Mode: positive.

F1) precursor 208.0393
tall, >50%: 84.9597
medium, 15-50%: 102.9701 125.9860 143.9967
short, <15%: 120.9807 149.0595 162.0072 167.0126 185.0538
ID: Reads as calcium adduct ion (CaC7H10N3O2+). Confidence 0.80. Observed at 7.6 min.

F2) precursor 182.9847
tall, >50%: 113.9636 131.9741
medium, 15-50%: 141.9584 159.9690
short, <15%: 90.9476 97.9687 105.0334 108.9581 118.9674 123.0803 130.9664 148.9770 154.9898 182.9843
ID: Reads as inorganic or metal-containing ion. Confidence 0.80. Observed at 7.6 min.

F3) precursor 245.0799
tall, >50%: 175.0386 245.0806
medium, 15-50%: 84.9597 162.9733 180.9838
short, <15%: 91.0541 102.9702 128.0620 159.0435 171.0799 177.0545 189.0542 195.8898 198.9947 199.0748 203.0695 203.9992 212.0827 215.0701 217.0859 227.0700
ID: Composition C14H13O4+; not identified further. Observed at 7.7 min.

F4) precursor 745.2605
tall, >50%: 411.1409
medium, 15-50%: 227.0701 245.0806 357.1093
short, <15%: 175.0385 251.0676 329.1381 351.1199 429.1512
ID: Candidate ion formulas, none certain: C37H46O14P+ (100% of fragment height); C42H42NaO11+ (100% of fragment height). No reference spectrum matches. Observed at 7.7 min.

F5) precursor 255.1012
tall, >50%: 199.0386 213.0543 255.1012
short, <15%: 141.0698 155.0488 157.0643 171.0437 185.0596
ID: [M+H]+ of C16H14O3, probably 3-(alpha,alpha-dimethylallyl)psoralen, C=CC(C)(C)c1cc2cc3ccoc3cc2oc1=O. Confidence 0.74. Observed at 7.7 min.
Annotated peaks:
199.0386 = C12H7O3+ (C4H8 lost)
213.0543 = C13H9O3+ (C3H6 lost)
255.1012 = C16H15O3+ precursor
Chance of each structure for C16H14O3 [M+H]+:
0.74 3-(alpha,alpha-dimethylallyl)psoralen, C=CC(C)(C)c1cc2cc3ccoc3cc2oc1=O
0.26 something else

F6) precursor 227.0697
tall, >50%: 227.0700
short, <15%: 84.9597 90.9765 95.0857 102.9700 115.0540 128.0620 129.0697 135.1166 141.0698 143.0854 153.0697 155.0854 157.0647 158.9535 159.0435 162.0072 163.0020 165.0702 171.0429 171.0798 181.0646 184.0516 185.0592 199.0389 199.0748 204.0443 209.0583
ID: Composition C14H11O3+; not identified further. May be an in-source fragment. Confidence 0.99. Observed at 7.7 min.
Annotated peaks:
115.0540 = C9H7+
128.0620 = C10H8+•
129.0697 = C10H9+ (C4H2O3 lost)
141.0698 = C11H9+ (C3H2O3 lost)
143.0854 = C11H11+ (C3O3 lost)
153.0697 = C12H9+ (C2H2O3 lost)
155.0854 = C12H11+ (C2O3 lost)
157.0647 = C11H9O+ (C3H2O2 lost)
159.0435 = C10H7O2+ (C4H4O lost)
165.0702 = C13H9+ (CH2O3 lost)
171.0429 = C11H7O2+ (C3H4O lost)
171.0798 = C12H11O+ (C2O2 lost)
181.0646 = C13H9O+ (CH2O2 lost)
184.0516 = C12H8O2+•
185.0592 = C12H9O2+ (C2H2O lost)
199.0389 = C12H7O3+ (C2H4 lost)
199.0748 = C13H11O2+ (CO lost)
227.0700 = C14H11O3+ precursor

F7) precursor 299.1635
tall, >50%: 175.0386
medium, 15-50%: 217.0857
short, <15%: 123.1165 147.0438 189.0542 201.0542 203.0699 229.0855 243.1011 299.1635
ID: [M+H]+ of C19H22O3; a weak lead is 8-geranylumbelliferone, CC(C)=CCCC(C)=CCc1c(O)ccc2ccc(=O)oc12 or something close to it. Likely class: Prenol lipids. Confidence 0.56. Observed at 7.7 min.
Annotated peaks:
175.0386 = C10H7O3+
189.0542 = C11H9O3+
203.0699 = C12H11O3+ (C7H12 lost)
217.0857 = C13H13O3+ (C6H10 lost)
243.1011 = C15H15O3+ (C4H8 lost)
299.1635 = C19H23O3+ precursor
Chance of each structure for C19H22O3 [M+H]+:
0.27 ostruthin, CC(C)=CCCC(C)=CCc1cc2ccc(=O)oc2cc1O
0.20 8-geranylumbelliferone, CC(C)=CCCC(C)=CCc1c(O)ccc2ccc(=O)oc12
0.53 something else

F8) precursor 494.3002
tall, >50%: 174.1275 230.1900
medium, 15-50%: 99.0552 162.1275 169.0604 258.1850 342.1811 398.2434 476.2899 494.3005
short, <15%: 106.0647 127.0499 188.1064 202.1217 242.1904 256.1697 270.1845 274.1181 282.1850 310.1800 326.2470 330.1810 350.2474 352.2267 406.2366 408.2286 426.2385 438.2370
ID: [M+H]+ of C29H39N3O4; a weak lead is C=CC(C)(C)C(=O)Nc1c(CC=C(C)C)cc(CC=C(C)C)cc1C(=O)CC1NC(=O)C(C)NC1=O or something close to it. Confidence 0.66. Observed at 7.7 min.
Annotated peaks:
99.0552 = C4H7N2O+
106.0647 = C7H8N+
127.0499 = C5H7N2O2+
162.1275 = C11H16N+
169.0604 = C7H9N2O3+
174.1275 = C12H16N+
188.1064 = C12H14NO+
230.1900 = C16H24N+
242.1904 = C17H24N+
258.1850 = C17H24NO+
270.1845 = C18H24NO+
274.1181 = C14H16N3O3+
282.1850 = C19H24NO+
326.2470 = C22H32NO+
330.1810 = C18H24N3O3+
342.1811 = C19H24N3O3+
350.2474 = C24H32NO+
398.2434 = C23H32N3O3+ (C6H8O lost)
406.2366 = C26H32NO3+ (C3H8N2O lost)
426.2385 = C24H32N3O4+ (C5H8 lost)
438.2370 = C25H32N3O4+ (C4H8 lost)
476.2899 = C29H38N3O3+ (H2O lost)
494.3005 = C29H40N3O4+ precursor
Chance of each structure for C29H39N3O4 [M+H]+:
0.66 C=CC(C)(C)C(=O)Nc1c(CC=C(C)C)cc(CC=C(C)C)cc1C(=O)CC1NC(=O)C(C)NC1=O
0.34 something else

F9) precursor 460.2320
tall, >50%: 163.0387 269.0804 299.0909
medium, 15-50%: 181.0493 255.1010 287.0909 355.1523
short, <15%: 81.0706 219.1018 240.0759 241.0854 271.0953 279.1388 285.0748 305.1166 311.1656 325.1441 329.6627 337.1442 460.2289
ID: Candidate ion formulas, none certain: C25H34NO7+ (84% of fragment height). Under C25H34NO7+: main product ions: 355.1523 C21H23O5+, 299.0909 C17H15O5+, 287.0909 C16H15O5+, 269.0804 C16H13O4+, 255.1010 C16H15O3+, 219.1018 C13H15O3+, 181.0493 C9H9O4+, 163.0387 C9H7O3+. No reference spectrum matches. Observed at 7.8 min.

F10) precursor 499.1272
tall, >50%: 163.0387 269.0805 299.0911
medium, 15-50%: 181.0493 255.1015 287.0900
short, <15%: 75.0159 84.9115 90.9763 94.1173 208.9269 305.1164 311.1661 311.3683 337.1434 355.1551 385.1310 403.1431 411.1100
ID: Candidate ion formulas, none certain: C23H23N4O7S+ (82% of fragment height). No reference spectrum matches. Observed at 7.8 min.

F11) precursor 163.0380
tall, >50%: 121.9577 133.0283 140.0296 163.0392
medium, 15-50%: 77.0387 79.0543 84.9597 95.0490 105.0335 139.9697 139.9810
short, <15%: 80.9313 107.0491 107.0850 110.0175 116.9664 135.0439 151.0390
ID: Neutral losses: CH2O to 133.0283, C3H2O3 to 77.0387. By mass alone: 107.0491 C7H7O+, 95.0490 C6H7O+, 79.0543 C6H7+, 77.0387 C6H5+. No formula scored well. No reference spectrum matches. Observed at 7.9 min.

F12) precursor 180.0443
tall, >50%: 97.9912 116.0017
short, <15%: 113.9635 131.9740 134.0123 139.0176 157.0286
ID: Reads as calcium adduct ion (CaC6H10N3O+). Confidence 0.79. Observed at 7.9 min.

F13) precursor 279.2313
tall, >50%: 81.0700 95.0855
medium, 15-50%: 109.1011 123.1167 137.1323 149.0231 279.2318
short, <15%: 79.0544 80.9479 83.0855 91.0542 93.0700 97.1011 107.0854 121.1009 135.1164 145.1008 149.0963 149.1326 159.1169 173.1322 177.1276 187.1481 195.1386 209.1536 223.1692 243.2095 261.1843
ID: Likely the lipid FA 18:3 (C18H30O2, [M+H]+). Confidence 0.83. Observed at 8.0 min.
Annotated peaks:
79.0544 = C6H7+
81.0700 = C6H9+
83.0855 = C6H11+
91.0542 = C7H7+
93.0700 = C7H9+
95.0855 = C7H11+
97.1011 = C7H13+
107.0854 = C8H11+
109.1011 = C8H13+
121.1009 = C9H13+
123.1167 = C9H15+
135.1164 = C10H15+
137.1323 = C10H17+
145.1008 = C11H13+
149.0963 = C10H13O+
149.1326 = C11H17+
177.1276 = C12H17O+
195.1386 = C12H19O2+ (C6H12 lost)
209.1536 = C13H21O2+ (C5H10 lost)
223.1692 = C14H23O2+ (C4H8 lost)
243.2095 = C18H27+ (2 H2O lost)
279.2318 = C18H31O2+ precursor

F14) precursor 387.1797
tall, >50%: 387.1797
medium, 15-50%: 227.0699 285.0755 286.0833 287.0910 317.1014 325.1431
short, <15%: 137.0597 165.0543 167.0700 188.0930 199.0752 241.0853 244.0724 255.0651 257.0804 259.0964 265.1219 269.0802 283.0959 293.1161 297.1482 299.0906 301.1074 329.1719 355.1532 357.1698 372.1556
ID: [M+H]+ of C22H26O6; a weak lead is (+)Gomisin-M2, COc1cc2c(c(OC)c1OC)-c1c(cc3c(c1O)OCO3)CC(C)C(C)C2 or something close to it. Likely class: Tannins. Confidence 0.52. Observed at 8.1 min.
Annotated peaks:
137.0597 = C8H9O2+
165.0543 = C9H9O3+
167.0700 = C9H11O3+
199.0752 = C13H11O2+
227.0699 = C14H11O3+
241.0853 = C15H13O3+
255.0651 = C15H11O4+
257.0804 = C15H13O4+
259.0964 = C15H15O4+
265.1219 = C18H17O2+
269.0802 = C16H13O4+
283.0959 = C17H15O4+
285.0755 = C16H13O5+
286.0833 = C16H14O5+•
287.0910 = C16H15O5+
293.1161 = C19H17O3+ (C3H10O3 lost)
297.1482 = C19H21O3+ (C3H6O3 lost)
299.0906 = C17H15O5+ (C5H12O lost)
301.1074 = C17H17O5+ (C5H10O lost)
317.1014 = C17H17O6+ (C5H10 lost)
325.1431 = C20H21O4+ (C2H6O2 lost)
355.1532 = C21H23O5+ (CH4O lost)
357.1698 = C21H25O5+ (CH2O lost)
372.1556 = C21H24O6+•
387.1797 = C22H27O6+ precursor
Chance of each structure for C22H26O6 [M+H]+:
0.18 Gomisin L2, COc1c(O)cc2c(c1OC)-c1c(cc3c(c1OC)OCO3)CC(C)C(C)C2
0.10 (+)Gomisin-M2, COc1cc2c(c(OC)c1OC)-c1c(cc3c(c1O)OCO3)CC(C)C(C)C2
0.08 Schisanhenol B, COc1cc2c(c(O)c1OC)-c1c(cc3c(c1OC)OCO3)CC(C)C(C)C2
0.64 something else

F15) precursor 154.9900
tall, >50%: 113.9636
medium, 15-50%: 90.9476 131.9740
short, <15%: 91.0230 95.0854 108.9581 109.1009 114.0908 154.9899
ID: Reads as inorganic or metal-containing ion. Confidence 0.80. Observed at 8.2 min.

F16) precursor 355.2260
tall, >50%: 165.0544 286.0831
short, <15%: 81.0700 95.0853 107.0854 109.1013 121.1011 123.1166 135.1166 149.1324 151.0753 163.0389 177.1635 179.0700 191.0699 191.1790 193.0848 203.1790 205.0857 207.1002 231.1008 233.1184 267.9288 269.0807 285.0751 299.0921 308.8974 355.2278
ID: [M+H-H2O]+ of C23H32O4; a weak lead is LL-Z1272.Episilon, CC(=CCc1c(O)cc(C)c(C=O)c1O)CCC1(C)C(C)CCC(=O)C1C or something close to it. Confidence 0.60. Observed at 8.3 min.
Annotated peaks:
107.0854 = C8H11+
109.1013 = C8H13+
121.1011 = C9H13+
135.1166 = C10H15+
149.1324 = C11H17+
163.0389 = C9H7O3+
165.0544 = C9H9O3+
177.1635 = C13H21+
179.0700 = C10H11O3+
191.1790 = C14H23+
205.0857 = C12H13O3+
355.2278 = C23H31O3+ precursor
Chance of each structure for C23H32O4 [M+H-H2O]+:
0.33 LL-Z1272.Episilon, CC(=CCc1c(O)cc(C)c(C=O)c1O)CCC1(C)C(C)CCC(=O)C1C
0.67 something else

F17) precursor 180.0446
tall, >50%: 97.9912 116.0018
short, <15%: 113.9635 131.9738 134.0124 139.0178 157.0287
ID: Reads as calcium adduct ion (CaC6H10N3O+). Confidence 0.79. Observed at 8.3 min.

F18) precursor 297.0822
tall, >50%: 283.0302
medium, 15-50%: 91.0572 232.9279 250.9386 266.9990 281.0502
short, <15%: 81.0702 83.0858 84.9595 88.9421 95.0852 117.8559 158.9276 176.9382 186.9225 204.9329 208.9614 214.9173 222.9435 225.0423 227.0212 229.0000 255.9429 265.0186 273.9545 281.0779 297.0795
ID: Reads as iron adduct ion (FeC10H25O4S+). Confidence 0.56. Observed at 8.5 min.

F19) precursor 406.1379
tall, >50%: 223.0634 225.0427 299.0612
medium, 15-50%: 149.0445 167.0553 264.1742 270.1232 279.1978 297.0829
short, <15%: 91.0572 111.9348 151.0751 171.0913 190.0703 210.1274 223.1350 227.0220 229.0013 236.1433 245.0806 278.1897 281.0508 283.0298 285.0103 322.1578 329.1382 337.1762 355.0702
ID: Reads as siloxane background ion. Confidence 0.95. Observed at 8.5 min.

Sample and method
MS platform: Q Exactive
Study design: A natural product standard mixture of about 300 compounds was analysed by LC-MS/MS with post-column infusion of sodium acetate, ammonium acetate or water as control. The design tests whether adduct ion abundances respond to the infused salt, validating ion identity molecular networking.
Material: NIH natural product standard mixture
Treatment: post-column water (control)
Dataset: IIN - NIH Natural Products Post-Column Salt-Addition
